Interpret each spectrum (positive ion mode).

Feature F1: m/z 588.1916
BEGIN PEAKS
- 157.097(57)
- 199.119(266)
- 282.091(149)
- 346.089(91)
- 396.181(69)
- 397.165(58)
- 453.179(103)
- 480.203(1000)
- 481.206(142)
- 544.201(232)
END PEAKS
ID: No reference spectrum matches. Formula candidates: C30H30N5O6S+, score 0.09. Precursor loses CO2 to 544.201. Low-mass fragments fit 157.097 C7H13N2O2+. tR 94 s.

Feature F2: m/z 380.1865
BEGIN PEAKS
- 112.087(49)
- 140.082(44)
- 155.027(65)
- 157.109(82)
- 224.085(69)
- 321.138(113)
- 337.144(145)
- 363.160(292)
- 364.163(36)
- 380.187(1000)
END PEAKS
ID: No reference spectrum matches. Formula candidates: C16H26N7O2S+, score 0.31. Precursor loses NH3 to 363.160. Low-mass fragments fit 157.109 C6H13N4O+, 140.082 C6H10N3O+, 112.087 C5H10N3+. tR 119 s.

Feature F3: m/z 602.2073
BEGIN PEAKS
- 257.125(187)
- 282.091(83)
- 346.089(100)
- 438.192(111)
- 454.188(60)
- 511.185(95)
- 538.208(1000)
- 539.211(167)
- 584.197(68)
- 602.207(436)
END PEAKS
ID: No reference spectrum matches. No confident formula. tR 101 s.

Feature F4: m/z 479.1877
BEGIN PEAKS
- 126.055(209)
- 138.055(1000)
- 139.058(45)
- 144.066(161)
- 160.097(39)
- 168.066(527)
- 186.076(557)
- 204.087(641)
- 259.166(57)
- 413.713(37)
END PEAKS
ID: [M+H-H2O]+ of C19H32N2O13; probably (NAG)(NAM)-None, CC(=O)NC1C(OC2C(CO)OC(O)C(NC(C)=O)C2OC(C)C(=O)O)OC(CO)C(O)C1O or a near isomer. Class: Organooxygen compounds. tR 36 s.
Possible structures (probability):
(NAG)(NAM)-None, CC(=O)NC1C(OC2C(CO)OC(O)C(NC(C)=O)C2OC(C)C(=O)O)OC(CO)C(O)C1O as [M+H-H2O]+ (48%)
(NAG)(anNAM)-None, CC(=O)NC1C(OC2C3COC(O3)C(NC(C)=O)C2OC(C)C(=O)O)OC(CO)C(O)C1O as [M+H]+ (7%)
beta-MurNAc-(1->4)-GlcpNAc, CC(=O)NC1C(O)OC(CO)C(OC2OC(CO)C(O)C(OC(C)C(=O)O)C2NC(C)=O)C1O as [M+H-H2O]+ (7%)
CC(=O)NC1C(OC(=O)C(C)OC2C(O)C(CO)OC(O)C2NC(C)=O)OC(CO)C(O)C1O as [M+H-H2O]+ (3%)
not listed (35%)
Peak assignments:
126.055 C6H8NO2+
138.055 C7H8NO2+
144.066 C6H10NO3+
168.066 C8H10NO3+
186.076 C8H12NO4+
204.087 C8H14NO5+
259.166 C12H23N2O4+

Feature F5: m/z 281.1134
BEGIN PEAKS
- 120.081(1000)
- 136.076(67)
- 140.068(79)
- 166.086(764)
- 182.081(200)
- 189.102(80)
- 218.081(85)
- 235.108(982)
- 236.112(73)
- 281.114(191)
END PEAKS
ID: [M+H]+ of C13H16N2O5; probably Asp-Phe, NC(CC(=O)O)C(=O)NC(Cc1ccccc1)C(=O)O or a near isomer. tR 70 s.
Possible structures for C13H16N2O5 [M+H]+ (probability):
beta-aspartyl-phenylalanine, NC(CC(=O)NC(Cc1ccccc1)C(=O)O)C(=O)O (30%)
Asp-Phe, NC(CC(=O)O)C(=O)NC(Cc1ccccc1)C(=O)O (15%)
not listed (55%)
Peak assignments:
120.081 C8H10N+
136.076 C8H10NO+
166.086 C9H12NO2+
182.081 C9H12NO3+
189.102 C11H13N2O+
218.081 C12H12NO3+
235.108 C12H15N2O3+
281.114 precursor

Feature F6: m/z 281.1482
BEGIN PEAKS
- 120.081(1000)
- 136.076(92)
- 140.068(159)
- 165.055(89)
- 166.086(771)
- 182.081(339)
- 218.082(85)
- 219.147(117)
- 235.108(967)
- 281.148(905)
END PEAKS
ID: Ion C12H22N2NaO4+, likely [M+Na]+ of C12H22N2O4; structure open. Class: Carboxylic acids and derivatives. Another ion of the same compound would help confirm this. tR 72 s.
Peak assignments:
120.081 C8H10N+
136.076 C8H10NO+
140.068 C5H11NNaO2+
165.055 C9H9O3+
166.086 C9H12NO2+
182.081 C9H12NO3+
219.147 C11H20N2NaO+
281.148 precursor

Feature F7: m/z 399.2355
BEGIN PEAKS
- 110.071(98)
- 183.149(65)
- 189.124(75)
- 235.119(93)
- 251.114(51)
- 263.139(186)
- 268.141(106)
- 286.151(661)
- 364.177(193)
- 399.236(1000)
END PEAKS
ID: Best ion formula, uncertain: C17H31N6O5+. tR 113 s.
Peak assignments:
110.071 C5H8N3+
183.149 C10H19N2O+
189.124 C8H17N2O3+
235.119 C11H15N4O2+
251.114 C11H15N4O3+
263.139 C14H19N2O3+
268.141 C11H18N5O3+
286.151 C11H20N5O4+
399.236 precursor

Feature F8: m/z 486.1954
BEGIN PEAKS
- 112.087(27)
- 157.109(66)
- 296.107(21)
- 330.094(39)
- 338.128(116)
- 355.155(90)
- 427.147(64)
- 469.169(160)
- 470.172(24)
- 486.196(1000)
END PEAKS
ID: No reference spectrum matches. No confident formula. Precursor loses NH3 to 469.169. Low-mass fragments fit 157.109 C6H13N4O+, 112.087 C5H10N3+. tR 119 s.

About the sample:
Source: Pseudomonas sp. GV054
Acquired on: Q Exactive
Study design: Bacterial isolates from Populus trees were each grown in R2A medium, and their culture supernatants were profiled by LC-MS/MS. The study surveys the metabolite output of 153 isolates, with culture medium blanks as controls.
Extract: methanol-water (1:1)
Strain: Pseudomonas sp. GV054
Method: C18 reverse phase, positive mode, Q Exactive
Material: culture supernatant
Medium: R2A
Data set: Populus trees 153 microbial isolates
MassIVE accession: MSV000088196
